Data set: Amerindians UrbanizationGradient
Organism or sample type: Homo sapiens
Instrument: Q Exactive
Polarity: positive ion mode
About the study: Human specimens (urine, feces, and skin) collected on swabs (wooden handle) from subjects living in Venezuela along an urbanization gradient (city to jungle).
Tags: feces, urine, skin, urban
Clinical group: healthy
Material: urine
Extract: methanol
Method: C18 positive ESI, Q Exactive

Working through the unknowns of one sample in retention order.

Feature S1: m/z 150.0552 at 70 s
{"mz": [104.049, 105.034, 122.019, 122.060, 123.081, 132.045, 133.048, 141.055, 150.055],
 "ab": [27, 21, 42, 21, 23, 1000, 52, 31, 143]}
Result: C8H8NO2+; most likely C8H7NO2 as [M+H]+. No structure assigned. (p = 0.86).
Peaks: 132.045 C8H6NO+; 150.055 precursor

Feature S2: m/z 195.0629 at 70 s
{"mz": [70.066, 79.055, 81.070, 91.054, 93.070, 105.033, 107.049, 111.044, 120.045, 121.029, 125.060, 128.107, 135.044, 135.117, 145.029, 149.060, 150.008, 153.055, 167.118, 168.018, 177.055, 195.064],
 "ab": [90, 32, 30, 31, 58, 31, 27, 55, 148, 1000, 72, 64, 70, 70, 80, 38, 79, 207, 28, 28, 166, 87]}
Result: Tentative composition C8H12NaO4+. A better scan would help confirm this. (p = 0.77).
Peaks: 93.070 C7H9+; 111.044 C6H7O2+; 121.029 C7H5O2+; 125.060 C7H9O2+; 135.044 C8H7O2+; 153.055 C8H9O3+; 195.064 precursor

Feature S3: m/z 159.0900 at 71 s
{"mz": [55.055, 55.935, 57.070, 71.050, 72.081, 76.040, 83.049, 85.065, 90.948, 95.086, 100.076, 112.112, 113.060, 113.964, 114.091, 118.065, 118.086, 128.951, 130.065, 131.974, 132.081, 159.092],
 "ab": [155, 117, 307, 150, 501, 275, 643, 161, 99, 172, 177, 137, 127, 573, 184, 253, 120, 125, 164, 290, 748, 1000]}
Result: Tentative composition C10H11N2+.

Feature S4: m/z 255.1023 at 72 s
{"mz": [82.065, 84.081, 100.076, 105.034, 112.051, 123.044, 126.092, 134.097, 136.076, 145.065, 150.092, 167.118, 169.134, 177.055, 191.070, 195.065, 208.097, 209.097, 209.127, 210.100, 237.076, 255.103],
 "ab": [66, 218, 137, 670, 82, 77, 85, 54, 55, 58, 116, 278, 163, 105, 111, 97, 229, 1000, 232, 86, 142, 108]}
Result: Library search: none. Formula: undetermined. Losses from the precursor: CH2O2 to 209.097, C6H6 to 177.055. Small ions: 136.076 C8H10NO+, 134.097 C9H12N+, 84.081 C5H10N+, 82.065 C5H8N+.

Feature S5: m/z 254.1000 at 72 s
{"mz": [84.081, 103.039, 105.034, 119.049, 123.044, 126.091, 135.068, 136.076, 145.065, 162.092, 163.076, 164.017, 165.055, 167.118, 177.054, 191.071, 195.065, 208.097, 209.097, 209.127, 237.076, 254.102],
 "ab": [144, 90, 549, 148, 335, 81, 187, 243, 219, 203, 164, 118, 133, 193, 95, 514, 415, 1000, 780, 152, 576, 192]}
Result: C12H16NO5+; most likely C12H15NO5 as [M+H]+. No structure assigned. (p = 0.72).
Peaks: 84.081 C5H10N+; 103.039 C4H7O3+; 105.034 C7H5O+; 119.049 C8H7O+; 123.044 C7H7O2+; 126.091 C7H12NO+; 135.068 C8H9NO+•; 136.076 C8H10NO+; 145.065 C10H9O+; 162.092 C10H12NO+; 163.076 C10H11O2+; 165.055 C9H9O3+; 177.054 C10H9O3+; 191.071 C11H11O3+; 195.065 C10H11O4+; 208.097 C11H14NO3+; 237.076 C12H13O5+; 254.102 precursor

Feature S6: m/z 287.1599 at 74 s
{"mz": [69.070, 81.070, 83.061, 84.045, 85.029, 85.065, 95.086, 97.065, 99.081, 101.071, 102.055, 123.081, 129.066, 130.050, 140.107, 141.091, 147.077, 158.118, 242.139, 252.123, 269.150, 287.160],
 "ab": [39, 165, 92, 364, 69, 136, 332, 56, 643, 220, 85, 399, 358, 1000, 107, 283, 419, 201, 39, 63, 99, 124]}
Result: C13H23N2O5+; most likely C13H22N2O5 as [M+H]+. No structure assigned. Class: Carboxylic acids and derivatives. (p = 0.82).
Peaks: 81.070 C6H9+; 83.061 C4H7N2+; 84.045 C4H6NO+; 85.029 C4H5O2+; 85.065 C5H9O+; 95.086 C7H11+; 97.065 C6H9O+; 99.081 C6H11O+; 101.071 C4H9N2O+; 102.055 C4H8NO2+; 123.081 C8H11O+; 129.066 C5H9N2O2+; 130.050 C5H8NO3+; 140.107 C8H14NO+; 141.091 C8H13O2+; 147.077 C5H11N2O3+; 158.118 C8H16NO2+; 252.123 C13H18NO4+; 269.150 C13H21N2O4+; 287.160 precursor

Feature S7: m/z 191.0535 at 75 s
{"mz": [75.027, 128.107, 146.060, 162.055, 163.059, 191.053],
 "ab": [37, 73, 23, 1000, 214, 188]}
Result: Likely Kynurenic acid, O=C(O)c1cc(=O)c2ccccc2[nH]1 (C10H7NO3, [M+H]+). The selected precursor is its M+1 isotope peak. (p = 0.72)

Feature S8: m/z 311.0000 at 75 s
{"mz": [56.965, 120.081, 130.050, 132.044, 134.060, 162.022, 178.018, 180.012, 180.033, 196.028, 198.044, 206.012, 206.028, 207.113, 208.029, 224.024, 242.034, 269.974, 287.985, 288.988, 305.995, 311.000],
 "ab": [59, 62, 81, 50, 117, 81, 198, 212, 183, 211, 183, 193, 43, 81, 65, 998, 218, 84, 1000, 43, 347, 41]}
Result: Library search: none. Formula: undetermined.

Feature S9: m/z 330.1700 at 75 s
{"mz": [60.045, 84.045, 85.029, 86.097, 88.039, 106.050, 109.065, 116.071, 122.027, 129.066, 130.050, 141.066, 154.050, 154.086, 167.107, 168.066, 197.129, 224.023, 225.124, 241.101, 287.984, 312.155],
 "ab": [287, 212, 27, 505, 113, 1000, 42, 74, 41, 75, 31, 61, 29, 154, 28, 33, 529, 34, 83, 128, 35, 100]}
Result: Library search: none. Formula: undetermined. Small ions: 141.066 C6H9N2O2+, 129.066 C5H9N2O2+, 116.071 C5H10NO2+, 106.050 C3H8NO3+, 88.039 C3H6NO2+, 86.097 C5H12N+, 84.045 C4H6NO+, 60.045 C2H6NO+.

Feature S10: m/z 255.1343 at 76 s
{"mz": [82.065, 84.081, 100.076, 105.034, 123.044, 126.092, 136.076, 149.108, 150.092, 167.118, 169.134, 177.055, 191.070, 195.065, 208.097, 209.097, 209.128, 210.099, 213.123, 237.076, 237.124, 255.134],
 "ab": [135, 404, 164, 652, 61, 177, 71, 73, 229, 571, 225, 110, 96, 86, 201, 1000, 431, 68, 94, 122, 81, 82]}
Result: C12H19N2O4+; most likely C12H18N2O4 as [M+H]+. No structure assigned. Class: Carboxylic acids and derivatives. (p = 0.77).
Possible structures for C12H18N2O4 [M+H]+ (probability): 12% CC#CC(=O)NCCCCC(NC(C)=O)C(=O)O (in silico); 9% 2-acetamido-6-(5-oxo-2H-pyrrol-1-yl)hexanoic acid, CC(=O)NC(CCCCN1CC=CC1=O)C(=O)O; 79% something else
Peaks: 82.065 C5H8N+; 84.081 C5H10N+; 100.076 C5H10NO+; 105.034 C7H5O+; 123.044 C7H7O2+; 126.092 C7H12NO+; 136.076 C8H10NO+; 149.108 C9H13N2+; 150.092 C9H12NO+; 167.118 C9H15N2O+; 169.134 C9H17N2O+; 177.055 C10H9O3+; 191.070 C11H11O3+; 195.065 C10H11O4+; 208.097 C11H14NO3+; 209.128 C11H17N2O2+; 213.123 C10H17N2O3+; 237.124 C12H17N2O3+; 255.134 precursor

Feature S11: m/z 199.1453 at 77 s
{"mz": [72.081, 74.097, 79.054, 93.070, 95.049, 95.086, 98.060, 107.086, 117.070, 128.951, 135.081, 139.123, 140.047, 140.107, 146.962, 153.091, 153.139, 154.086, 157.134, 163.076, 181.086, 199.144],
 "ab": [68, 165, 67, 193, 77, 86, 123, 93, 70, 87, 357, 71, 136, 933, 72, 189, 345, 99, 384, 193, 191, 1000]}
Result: C10H19N2O2+; most likely C10H18N2O2 as [M+H]+. No structure assigned. (p = 0.83).
Peaks: 72.081 C4H10N+; 74.097 C4H12N+; 79.054 C6H7+; 93.070 C7H9+; 95.049 C6H7O+; 95.086 C7H11+; 98.060 C5H8NO+; 107.086 C8H11+; 117.070 C9H9+; 135.081 C9H11O+; 139.123 C8H15N2+; 140.107 C8H14NO+; 153.091 C9H13O2+; 153.139 C9H17N2+; 154.086 C8H12NO2+; 157.134 C8H17N2O+; 199.144 precursor

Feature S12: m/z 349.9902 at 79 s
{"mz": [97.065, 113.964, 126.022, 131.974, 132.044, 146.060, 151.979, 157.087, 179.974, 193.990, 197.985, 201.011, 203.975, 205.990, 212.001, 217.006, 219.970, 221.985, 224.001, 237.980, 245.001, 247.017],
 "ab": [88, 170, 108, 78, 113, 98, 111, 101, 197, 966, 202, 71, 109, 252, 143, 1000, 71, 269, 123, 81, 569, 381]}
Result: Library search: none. Candidate ion formulas, none certain: C13H8N3O5S2+ (score 0.56, explains 93%). If right, neutral C13H7N3O5S2, [M+H]+. Under C13H8N3O5S2+: peaks explained: 247.017 C11H7N2O3S+, 224.001 C9H6NO4S+, 197.985 C7H4NO4S+, 131.974 C3H2NO3S+, 113.964 C3NO2S+.

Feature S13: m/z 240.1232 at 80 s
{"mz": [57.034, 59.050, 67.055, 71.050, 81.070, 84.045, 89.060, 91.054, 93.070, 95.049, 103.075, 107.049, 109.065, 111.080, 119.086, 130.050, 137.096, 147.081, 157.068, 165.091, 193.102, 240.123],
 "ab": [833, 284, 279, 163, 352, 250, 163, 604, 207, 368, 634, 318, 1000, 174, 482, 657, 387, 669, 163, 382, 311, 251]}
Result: C12H18NO4+; most likely C12H17NO4 as [M+H]+. No structure assigned. (p = 0.80).
Peaks: 57.034 C3H5O+; 59.050 C3H7O+; 67.055 C5H7+; 71.050 C4H7O+; 81.070 C6H9+; 84.045 C4H6NO+; 89.060 C4H9O2+; 91.054 C7H7+; 93.070 C7H9+; 95.049 C6H7O+; 103.075 C5H11O2+; 107.049 C7H7O+; 109.065 C7H9O+; 111.080 C7H11O+; 119.086 C9H11+; 130.050 C5H8NO3+; 137.096 C9H13O+; 147.081 C10H11O+; 165.091 C10H13O2+; 240.123 precursor

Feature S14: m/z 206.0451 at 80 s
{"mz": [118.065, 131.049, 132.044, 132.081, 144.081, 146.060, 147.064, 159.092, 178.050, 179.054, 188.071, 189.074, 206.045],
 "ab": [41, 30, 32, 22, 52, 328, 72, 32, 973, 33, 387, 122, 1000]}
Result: Likely xanthurenic acid, O=C(O)c1cc(O)c2cccc(O)c2n1 (C10H7NO4, [M+H]+). Class: Quinolines and derivatives. (p = 0.75).
Possible structures for C10H7NO4 [M+H]+ (probability): 75% xanthurenic acid, O=C(O)c1cc(O)c2cccc(O)c2n1; 25% something else
Peaks: 118.065 C8H8N+; 178.050 C9H8NO3+; 206.045 precursor

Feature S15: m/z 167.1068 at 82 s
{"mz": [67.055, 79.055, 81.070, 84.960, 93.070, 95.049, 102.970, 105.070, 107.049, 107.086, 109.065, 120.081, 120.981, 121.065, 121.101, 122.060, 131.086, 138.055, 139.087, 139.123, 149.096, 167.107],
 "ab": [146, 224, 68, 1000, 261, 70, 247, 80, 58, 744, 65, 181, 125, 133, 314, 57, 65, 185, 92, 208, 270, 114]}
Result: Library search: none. Formula: undetermined. Losses from the precursor: H2O to 149.096, CH2O2 to 121.101, C2H6O to 121.065, C2H4O2 to 107.086. Small ions: 149.096 C10H13O+, 122.060 C7H8NO+, 121.101 C9H13+, 120.081 C8H10N+, 107.086 C8H11+, 105.070 C8H9+, 93.070 C7H9+, 81.070 C6H9+, 79.055 C6H7+, 67.055 C5H7+.
